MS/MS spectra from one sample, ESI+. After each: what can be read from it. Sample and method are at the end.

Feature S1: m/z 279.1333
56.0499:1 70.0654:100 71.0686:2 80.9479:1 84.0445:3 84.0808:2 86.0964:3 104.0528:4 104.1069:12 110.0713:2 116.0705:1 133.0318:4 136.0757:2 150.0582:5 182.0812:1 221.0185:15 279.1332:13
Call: [M+H]+ of C14H18N2O4; probably prolyltyrosine, O=C(O)C(Cc1ccc(O)cc1)NC(=O)C1CCCN1 or a near isomer. Class: Carboxylic acids and derivatives. RT = 43 s.
Annotated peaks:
70.0654 C4H8N+
104.1069 C5H14NO+
279.1332 C14H19N2O4+ precursor
Ranked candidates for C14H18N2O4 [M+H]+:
0.77 prolyltyrosine, O=C(O)C(Cc1ccc(O)cc1)NC(=O)C1CCCN1
0.23 none of these

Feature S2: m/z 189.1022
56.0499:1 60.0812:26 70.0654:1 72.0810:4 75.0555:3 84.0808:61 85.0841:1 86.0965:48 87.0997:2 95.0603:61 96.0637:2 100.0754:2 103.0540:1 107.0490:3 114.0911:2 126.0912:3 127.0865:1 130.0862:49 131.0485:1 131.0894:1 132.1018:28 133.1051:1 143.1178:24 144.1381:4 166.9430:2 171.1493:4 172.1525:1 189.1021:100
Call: C11H13N2O+; most likely C11H12N2O as [M+H]+. No structure assigned. RT = 51 s

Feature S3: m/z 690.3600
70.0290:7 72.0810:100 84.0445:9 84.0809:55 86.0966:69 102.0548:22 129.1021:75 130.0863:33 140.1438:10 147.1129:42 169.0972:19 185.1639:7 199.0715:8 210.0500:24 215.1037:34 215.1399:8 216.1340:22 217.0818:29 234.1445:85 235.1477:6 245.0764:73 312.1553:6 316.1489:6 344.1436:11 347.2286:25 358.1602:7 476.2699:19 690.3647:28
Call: By mass alone: 169.0972 C8H13N2O2+, 147.1129 C6H15N2O2+, 140.1438 C9H18N+, 130.0863 C6H12NO2+, 129.1021 C6H13N2O+, 102.0548 C4H8NO2+, 86.0966 C5H12N+, 84.0809 C5H10N+, 84.0445 C4H6NO+, 72.0810 C4H10N+, 70.0290 C3H4NO+. Often a marker: 86.0966 (leucine or isoleucine immonium), 84.0809 (lysine or pipecolate immonium); isomers are possible. Formula: undetermined. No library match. RT = 45 s

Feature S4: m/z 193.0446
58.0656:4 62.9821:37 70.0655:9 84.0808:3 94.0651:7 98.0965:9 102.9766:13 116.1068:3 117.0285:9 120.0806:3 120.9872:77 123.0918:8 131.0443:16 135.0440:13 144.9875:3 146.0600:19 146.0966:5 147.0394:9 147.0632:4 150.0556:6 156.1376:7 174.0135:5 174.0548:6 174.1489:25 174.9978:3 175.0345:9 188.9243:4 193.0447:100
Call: Precursor loses H2O to 175.0345, CH2O2 to 147.0394. By mass alone: 94.0651 C6H8N+. Formula: undetermined. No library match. RT = 40 s

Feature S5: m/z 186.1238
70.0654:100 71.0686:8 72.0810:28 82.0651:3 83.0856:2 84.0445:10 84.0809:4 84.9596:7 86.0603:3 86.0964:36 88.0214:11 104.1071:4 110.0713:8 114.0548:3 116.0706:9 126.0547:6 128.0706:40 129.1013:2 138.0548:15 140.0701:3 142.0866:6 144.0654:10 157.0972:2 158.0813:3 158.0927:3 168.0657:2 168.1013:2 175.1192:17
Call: Tentative composition C8H16N3O2+. RT = 62 s.
Annotated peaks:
70.0654 C4H8N+
72.0810 C4H10N+
84.0445 C4H6NO+
86.0964 C5H12N+
110.0713 C5H8N3+ (loss of C3H8O2)
116.0706 C5H10NO2+ (loss of C3H6N2)
126.0547 C6H8NO2+ (loss of C2H8N2)
128.0706 C6H10NO2+ (loss of C2H6N2)
142.0866 C7H12NO2+ (loss of CH4N2)

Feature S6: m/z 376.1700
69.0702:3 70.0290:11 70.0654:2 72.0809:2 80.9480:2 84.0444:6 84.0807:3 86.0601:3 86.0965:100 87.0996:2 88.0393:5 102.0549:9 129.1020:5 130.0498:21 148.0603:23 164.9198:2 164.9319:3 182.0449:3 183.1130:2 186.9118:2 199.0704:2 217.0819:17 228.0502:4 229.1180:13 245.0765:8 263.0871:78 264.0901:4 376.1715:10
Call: [M+H]+ of C15H25N3O8; a weak lead is Ile-Asp-Glu, CCC(C)C(N)C(=O)NC(CC(=O)O)C(=O)NC(CCC(=O)O)C(=O)O or something close to it. Class: Polypeptides. RT = 34 s.
Annotated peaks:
70.0290 C3H4NO+
84.0444 C4H6NO+
86.0965 C5H12N+
88.0393 C3H6NO2+
102.0549 C4H8NO2+
129.1020 C6H13N2O+
130.0498 C5H8NO3+
148.0603 C5H10NO4+
217.0819 C8H13N2O5+
229.1180 C10H17N2O4+
245.0765 C9H13N2O6+
263.0871 C9H15N2O7+
376.1715 C15H26N3O8+ precursor
Ranked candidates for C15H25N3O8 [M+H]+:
0.38 Ile-Asp-Glu, CCC(C)C(N)C(=O)NC(CC(=O)O)C(=O)NC(CCC(=O)O)C(=O)O
0.05 Leu-Asp-Glu, CC(C)CC(N)C(=O)NC(CC(=O)O)C(=O)NC(CCC(=O)O)C(=O)O
0.57 none of these

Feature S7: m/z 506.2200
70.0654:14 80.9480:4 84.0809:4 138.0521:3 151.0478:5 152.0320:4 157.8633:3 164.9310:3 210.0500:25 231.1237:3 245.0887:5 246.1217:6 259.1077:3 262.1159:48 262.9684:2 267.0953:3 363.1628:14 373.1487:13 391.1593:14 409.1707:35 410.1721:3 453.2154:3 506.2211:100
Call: By mass alone: 84.0809 C5H10N+, 70.0654 C4H8N+. Often a marker: 70.0654 (proline immonium); isomers are possible. Formula: undetermined. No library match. RT = 43 s

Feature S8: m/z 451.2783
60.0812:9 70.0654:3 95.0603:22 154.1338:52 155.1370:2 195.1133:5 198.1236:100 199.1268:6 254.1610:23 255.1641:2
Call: By mass alone: 154.1338 C8H16N3+, 95.0603 C5H7N2+, 60.0812 C3H10N+. Formula: undetermined. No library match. RT = 36 s

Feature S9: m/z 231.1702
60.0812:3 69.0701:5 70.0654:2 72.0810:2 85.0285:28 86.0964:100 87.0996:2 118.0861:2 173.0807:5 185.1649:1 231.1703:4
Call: C11H23N2O3+; most likely C11H22N2O3 as [M+H]+. No structure assigned. Class: Carboxylic acids and derivatives. RT = 63 s.
Annotated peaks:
69.0701 C5H9+
85.0285 C4H5O2+
86.0964 C5H12N+
231.1703 C11H23N2O3+ precursor
Ranked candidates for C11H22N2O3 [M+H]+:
0.11 H-Ile-Val-OH, CCC(C)C(N)C(=O)NC(C(=O)O)C(C)C
0.05 Leucylvaline, CC(C)CC(N)C(=O)NC(C(=O)O)C(C)C
0.84 none of these

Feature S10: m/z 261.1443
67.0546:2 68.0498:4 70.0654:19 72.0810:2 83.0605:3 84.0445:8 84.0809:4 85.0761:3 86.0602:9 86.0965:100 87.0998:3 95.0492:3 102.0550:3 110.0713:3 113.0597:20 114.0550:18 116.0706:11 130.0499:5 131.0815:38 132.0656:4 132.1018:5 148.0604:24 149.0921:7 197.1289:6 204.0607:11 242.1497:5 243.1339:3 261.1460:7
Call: [M+H]+ of C11H20N2O5; a weak lead is Leu-Glu, CC(C)CC(N)C(=O)NC(CCC(=O)O)C(=O)O or something close to it. Class: Carboxylic acids and derivatives. RT = 49 s.
Annotated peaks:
68.0498 C4H6N+
70.0654 C4H8N+
84.0445 C4H6NO+
86.0602 C4H8NO+
86.0965 C5H12N+
113.0597 C6H9O2+
114.0550 C5H8NO2+
116.0706 C5H10NO2+
130.0499 C5H8NO3+
131.0815 C5H11N2O2+
132.1018 C6H14NO2+
148.0604 C5H10NO4+
149.0921 C5H13N2O3+
197.1289 C10H17N2O2+ (loss of CH2O2 + H2O)
261.1460 C11H21N2O5+ precursor
Ranked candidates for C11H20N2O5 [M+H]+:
0.12 Leu-Glu, CC(C)CC(N)C(=O)NC(CCC(=O)O)C(=O)O
0.04 Isoleucylglutamate, CCC(C)C(N)C(=O)NC(CCC(=O)O)C(=O)O
0.84 none of these

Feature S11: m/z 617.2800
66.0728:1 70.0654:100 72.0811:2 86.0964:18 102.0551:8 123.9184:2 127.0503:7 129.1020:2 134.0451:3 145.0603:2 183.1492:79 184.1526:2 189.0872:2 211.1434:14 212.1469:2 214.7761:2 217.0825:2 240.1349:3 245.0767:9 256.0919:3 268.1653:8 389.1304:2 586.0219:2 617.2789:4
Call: By mass alone: 127.0503 C5H7N2O2+, 102.0551 C4H8NO2+, 86.0964 C5H12N+, 70.0654 C4H8N+. Often a marker: 86.0964 (leucine or isoleucine immonium), 70.0654 (proline immonium); isomers are possible. Formula: undetermined. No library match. RT = 54 s

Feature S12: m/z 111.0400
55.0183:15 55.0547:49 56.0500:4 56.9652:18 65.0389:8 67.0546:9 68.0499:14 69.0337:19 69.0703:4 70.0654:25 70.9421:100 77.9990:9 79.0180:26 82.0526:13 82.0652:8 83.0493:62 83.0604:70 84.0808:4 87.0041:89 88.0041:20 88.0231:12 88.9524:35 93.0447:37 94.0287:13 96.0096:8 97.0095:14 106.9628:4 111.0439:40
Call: Formula: undetermined. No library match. RT = 54 s

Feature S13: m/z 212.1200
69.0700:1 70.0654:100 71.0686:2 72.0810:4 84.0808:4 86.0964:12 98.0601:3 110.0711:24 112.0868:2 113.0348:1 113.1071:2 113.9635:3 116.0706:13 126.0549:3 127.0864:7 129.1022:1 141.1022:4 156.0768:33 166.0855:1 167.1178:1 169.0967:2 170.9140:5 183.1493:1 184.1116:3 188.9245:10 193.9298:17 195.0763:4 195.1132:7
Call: By mass alone: 110.0711 C5H8N3+, 86.0964 C5H12N+, 70.0654 C4H8N+. Often a marker: 110.0711 (histidine immonium), 70.0654 (proline immonium); isomers are possible. Formula: undetermined. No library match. RT = 62 s

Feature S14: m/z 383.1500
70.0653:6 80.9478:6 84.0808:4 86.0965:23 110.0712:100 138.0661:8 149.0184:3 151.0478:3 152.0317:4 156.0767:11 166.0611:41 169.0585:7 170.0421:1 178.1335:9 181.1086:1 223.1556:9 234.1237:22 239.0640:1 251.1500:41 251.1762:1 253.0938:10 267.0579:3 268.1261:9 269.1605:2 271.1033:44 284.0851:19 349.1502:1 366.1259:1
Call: By mass alone: 156.0767 C6H10N3O2+, 138.0661 C6H8N3O+, 110.0712 C5H8N3+, 86.0965 C5H12N+, 70.0653 C4H8N+. Often a marker: 110.0712 (histidine immonium), 86.0965 (leucine or isoleucine immonium); isomers are possible. Formula: undetermined. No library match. RT = 35 s

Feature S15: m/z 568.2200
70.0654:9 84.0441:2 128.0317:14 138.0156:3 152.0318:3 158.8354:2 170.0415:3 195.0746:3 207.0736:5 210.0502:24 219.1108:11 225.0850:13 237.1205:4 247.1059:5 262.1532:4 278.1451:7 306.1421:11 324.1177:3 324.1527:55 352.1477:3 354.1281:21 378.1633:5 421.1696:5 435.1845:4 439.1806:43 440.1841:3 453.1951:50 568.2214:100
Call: C22H35N5NaO11+; most likely C22H35N5O11 as [M+Na]+. No structure assigned. Class: Polypeptides. RT = 44 s.
Annotated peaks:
70.0654 C4H8N+
84.0441 C4H6NO+
128.0317 C3H7NNaO3+
138.0156 C4H5NNaO3+
152.0318 C5H7NNaO3+
195.0746 C7H12N2NaO3+
207.0736 C8H12N2NaO3+
210.0502 C8H8N3O4+
219.1108 C10H16N2NaO2+
225.0850 C8H14N2NaO4+
237.1205 C10H18N2NaO3+
247.1059 C11H16N2NaO3+
262.1532 C12H21N3NaO2+
278.1451 C9H20N5O5+
439.1806 C17H28N4NaO8+
453.1951 C18H30N4NaO8+
568.2214 C22H35N5NaO11+ precursor
Ranked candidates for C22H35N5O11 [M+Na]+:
0.12 CC(C)C(NC(=O)C(N)CC(=O)O)C(=O)N1CCCC1C(=O)NC(CO)C(=O)NC(CCC(=O)O)C(=O)O (in silico)
0.88 none of these

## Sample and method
Sample origin: Escherichia coli
Instrument: Q Exactive
Preparation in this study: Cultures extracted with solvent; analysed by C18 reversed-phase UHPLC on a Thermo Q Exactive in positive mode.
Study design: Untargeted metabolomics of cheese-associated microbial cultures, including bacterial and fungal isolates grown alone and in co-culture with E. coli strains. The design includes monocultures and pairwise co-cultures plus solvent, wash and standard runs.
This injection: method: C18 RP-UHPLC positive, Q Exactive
Data set: cheese cultures - Jan 2018
Tags: cheese, bacteria, fungi, untargeted
Accession: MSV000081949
